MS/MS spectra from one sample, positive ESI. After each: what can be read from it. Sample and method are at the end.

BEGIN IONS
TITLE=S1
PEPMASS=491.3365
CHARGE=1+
201.163 17 C15H21+
199.148 30 C15H19+
193.159 27 C13H21O+
187.148 45 C14H19+
175.148 100 C13H19+
173.132 55 C13H17+
159.117 16 C12H15+
147.117 24 C11H15+
145.101 41 C11H13+
131.086 17 C10H11+
119.086 18 C9H11+
109.101 10 C8H13+
105.070 10 C8H9+
95.085 17 C7H11+
END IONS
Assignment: Ion C29H47O6+, likely [M+H]+ of C29H46O6; structure open. It comes off at 3.6 min.

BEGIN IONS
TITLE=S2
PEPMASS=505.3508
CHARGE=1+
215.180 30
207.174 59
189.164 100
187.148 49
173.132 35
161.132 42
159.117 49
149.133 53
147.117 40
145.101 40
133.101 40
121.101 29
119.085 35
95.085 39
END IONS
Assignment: Small ions: 173.132 C13H17+, 161.132 C12H17+, 159.117 C12H15+, 149.133 C11H17+, 147.117 C11H15+, 145.101 C11H13+, 133.101 C10H13+, 121.101 C9H13+, 119.085 C9H11+, 95.085 C7H11+. It comes off at 3.8 min.

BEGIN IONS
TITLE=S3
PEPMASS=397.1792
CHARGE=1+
379.167 31 C19H27N2O4S+ (loss of H2O)
310.092 16
267.115 100 C13H19N2O2S+
263.081 22
262.232 15
222.228 15
190.086 89 C11H12NO2+
169.042 15
149.074 29 C5H13N2OS+
131.071 58 C6H11O3+
84.081 24 C5H10N+
59.050 32 C3H7O+
END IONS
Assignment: Ion C19H29N2O5S+, likely [M+H]+ of C19H28N2O5S; structure open. It comes off at 3.9 min.

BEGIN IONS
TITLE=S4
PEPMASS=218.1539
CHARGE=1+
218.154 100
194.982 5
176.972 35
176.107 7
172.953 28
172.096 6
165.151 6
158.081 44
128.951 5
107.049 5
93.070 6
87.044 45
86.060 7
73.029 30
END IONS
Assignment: Mass differences fit C3H6 to 176.107. Small ions: 107.049 C7H7O+, 93.070 C7H9+, 86.060 C4H8NO+. It comes off at 4.0 min.

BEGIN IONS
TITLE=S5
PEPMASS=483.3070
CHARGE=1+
219.175 26 C15H23O+
201.163 35 C15H21+
187.148 20 C14H19+
173.132 36 C13H17+
161.133 24 C12H17+
159.117 38 C12H15+
156.077 100
133.101 24 C10H13+
121.101 30 C9H13+
119.086 23 C9H11+
110.071 71
107.085 26 C8H11+
105.070 20 C8H9+
95.085 22 C7H11+
END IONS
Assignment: Tentative composition C30H43O5+. Another ion of the same compound would help confirm this. It comes off at 4.1 min.

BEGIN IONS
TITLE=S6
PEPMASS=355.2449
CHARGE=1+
355.244 100 C18H36NaO5+ precursor
337.252 11
213.163 7 C16H21+
199.148 7 C15H19+
173.132 8 C13H17+
161.132 10 C12H17+
159.117 19 C12H15+
147.117 9 C11H15+
145.101 9 C11H13+
133.101 8 C10H13+
121.101 6 C9H13+
107.085 6 C8H11+
95.085 8 C7H11+
81.070 9 C6H9+
END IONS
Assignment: Ion C18H36NaO5+, likely [M+Na]+ of C18H36O5; structure open. Another ion of the same compound would help confirm this. It comes off at 4.6 min.

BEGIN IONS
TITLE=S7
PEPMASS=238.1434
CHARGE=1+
238.143 93 C13H20NO3+ precursor
216.009 6
206.118 35 C12H16NO2+ (loss of CH4O)
178.123 100 C11H16NO+ (loss of C2H4O2)
150.055 11 C8H8NO2+ (loss of C5H12O)
94.065 14 C6H8N+
89.060 7
60.912 5
51.058 5
END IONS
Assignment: Ion C13H20NO3+, likely [M+H]+ of C13H19NO3; structure open. It comes off at 4.7 min.

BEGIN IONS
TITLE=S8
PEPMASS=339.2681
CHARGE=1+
321.258 100 C24H33+ (loss of H2O)
307.682 16
307.180 20
257.150 16
248.142 58
217.142 32
159.117 17 C12H15+
121.101 35 C9H13+
109.101 14 C8H13+
107.085 15 C8H11+
105.070 15 C8H9+
95.086 19 C7H11+
81.070 38 C6H9+
56.965 34
END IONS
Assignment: Tentative composition C24H35O+. It comes off at 5.2 min.
Possible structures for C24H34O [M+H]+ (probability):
- CC12CCC3C(CCC4CC(=C5C=CC=C5)CCC43C)C1CCC2O (15%)
- C=CCC12CCC(C=C)CC1=CCC1C3CCCC(=O)C3(C)CCC12 (3%)
- other (82%)

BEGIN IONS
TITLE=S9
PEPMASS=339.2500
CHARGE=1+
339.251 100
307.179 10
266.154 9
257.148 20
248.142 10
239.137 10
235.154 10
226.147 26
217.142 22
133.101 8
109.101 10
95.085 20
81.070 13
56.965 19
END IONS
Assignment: Small ions: 133.101 C10H13+, 109.101 C8H13+, 95.085 C7H11+, 81.070 C6H9+. It comes off at 5.2 min.

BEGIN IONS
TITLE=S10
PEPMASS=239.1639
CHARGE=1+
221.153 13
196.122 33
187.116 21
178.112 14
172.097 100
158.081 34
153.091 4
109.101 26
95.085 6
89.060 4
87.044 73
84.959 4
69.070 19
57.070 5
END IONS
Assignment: Tentative composition C14H23O3+. Some main peaks are unassigned, so the spectrum may be mixed. It comes off at 5.9 min.

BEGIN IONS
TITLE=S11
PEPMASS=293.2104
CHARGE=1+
293.210 100 C18H29O3+ precursor
275.199 29 C18H27O2+ (loss of H2O)
223.133 34 C13H19O3+ (loss of C5H10)
163.111 35 C11H15O+
151.111 33 C10H15O+
149.096 23 C10H13O+
145.101 9 C11H13+
121.101 10 C9H13+
109.101 9 C8H13+
95.085 26 C7H11+
95.049 90 C6H7O+
91.055 9 C7H7+
81.070 35 C6H9+
67.055 34 C5H7+
END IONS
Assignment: Composition C18H29O3+; not identified further. A better scan would help confirm this. It comes off at 6.0 min.

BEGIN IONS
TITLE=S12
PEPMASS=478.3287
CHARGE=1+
478.330 46 C24H49NO6P+ precursor
471.684 3
240.100 12 C8H19NO5P+
237.953 3
184.073 30 C5H15NO4P+
181.026 17 C5H10O5P+
149.096 5 C10H13O+
125.000 24 C2H6O4P+
104.107 100 C5H14NO+
86.096 43 C5H12N+
81.070 3
74.020 3
60.081 4
50.027 2
END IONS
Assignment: Tentatively the lipid LPC O-16:2 (C24H48NO6P, [M+H]+). It comes off at 6.0 min.

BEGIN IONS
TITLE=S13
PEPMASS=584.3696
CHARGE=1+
584.374 4 C31H55NO7P+ precursor
203.179 20 C15H23+
201.164 13 C15H21+
191.179 4
189.163 11 C14H21+
184.073 22 C5H15NO4P+
175.148 4
147.116 3
124.999 4 C2H6O4P+
109.101 4 C8H13+
107.085 3
104.107 100 C5H14NO+
95.085 4 C7H11+
86.096 6 C5H12N+
END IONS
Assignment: Tentative composition C31H55NO7P+. A better scan would help confirm this. It comes off at 6.0 min.

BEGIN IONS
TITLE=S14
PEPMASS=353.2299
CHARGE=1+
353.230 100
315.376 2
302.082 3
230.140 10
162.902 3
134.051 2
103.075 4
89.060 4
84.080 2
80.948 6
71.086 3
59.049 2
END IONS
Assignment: Small ions: 89.060 C4H9O2+, 84.080 C5H10N+, 71.086 C5H11+, 59.049 C3H7O+. Commonly read as 89.060 (polyethylene glycol unit), 84.080 (lysine or pipecolate immonium), though other structures fit. It comes off at 6.1 min.

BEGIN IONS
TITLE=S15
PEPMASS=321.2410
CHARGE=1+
321.241 100 C20H33O3+ precursor
263.236 14 C18H31O+ (loss of C2H2O2)
245.227 14 C18H29+ (loss of C2H4O3)
231.954 7
155.817 7
151.111 7 C10H15O+
111.116 11 C8H15+
109.101 13 C8H13+
97.101 31 C7H13+
95.085 13 C7H11+
83.086 19 C6H11+
81.070 10 C6H9+
69.070 11 C5H9+
57.070 9 C4H9+
END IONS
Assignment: Tentative composition C20H33O3+. A better scan would help confirm this. It comes off at 6.4 min.

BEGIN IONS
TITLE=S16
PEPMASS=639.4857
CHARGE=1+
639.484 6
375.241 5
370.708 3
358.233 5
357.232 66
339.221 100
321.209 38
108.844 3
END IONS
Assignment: Formula candidates: C34H73O6P2+ (score 0.18, explains 89%). It comes off at 6.9 min.

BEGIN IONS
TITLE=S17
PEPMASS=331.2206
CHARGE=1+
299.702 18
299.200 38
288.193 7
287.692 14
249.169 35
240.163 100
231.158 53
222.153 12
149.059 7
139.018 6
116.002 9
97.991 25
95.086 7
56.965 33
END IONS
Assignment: Small ions: 95.086 C7H11+. It comes off at 7.1 min.

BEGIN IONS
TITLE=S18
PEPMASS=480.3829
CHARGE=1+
439.356 80 C30H47O2+ (loss of C2H3N)
421.347 52 C30H45O+ (loss of C2H5NO)
245.190 83 C17H25O+
219.174 53 C15H23O+
215.180 34 C16H23+
201.164 38 C15H21+
161.133 39 C12H17+
149.133 62 C11H17+
135.117 38 C10H15+
121.101 34 C9H13+
109.101 45 C8H13+
107.086 38 C8H11+
95.085 100 C7H11+
81.070 46 C6H9+
END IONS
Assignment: Tentative composition C32H50NO2+. It comes off at 7.3 min.

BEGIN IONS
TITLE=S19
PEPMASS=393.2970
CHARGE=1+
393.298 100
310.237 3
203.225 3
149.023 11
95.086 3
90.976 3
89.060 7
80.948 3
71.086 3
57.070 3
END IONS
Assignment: Ion C22H42NaO4+, likely [M+Na]+ of C22H42O4; structure open. It comes off at 7.5 min.

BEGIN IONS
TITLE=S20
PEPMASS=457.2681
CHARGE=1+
457.269 100 C22H43NaO6P+ precursor
191.007 11 C4H9NaO5P+
134.982 7 CH5NaO4P+
107.967 10
90.977 7
END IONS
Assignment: Tentative composition C22H43NaO6P+. It comes off at 7.7 min.
Possible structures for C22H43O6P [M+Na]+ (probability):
- (4-octadecanoyloxy-3-oxobutyl)phosphonic acid, CCCCCCCCCCCCCCCCCC(=O)OCC(=O)CCP(=O)(O)O (12%)
- other (88%)

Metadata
Source: Mus musculus
Mass spectrometer: Q Exactive
Preparation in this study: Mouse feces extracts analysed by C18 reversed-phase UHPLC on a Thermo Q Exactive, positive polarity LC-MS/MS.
Genotype: Fpr1 knockout
Material: feces
Medium: normal chow diet
Study: SEED - Fpr1
Repository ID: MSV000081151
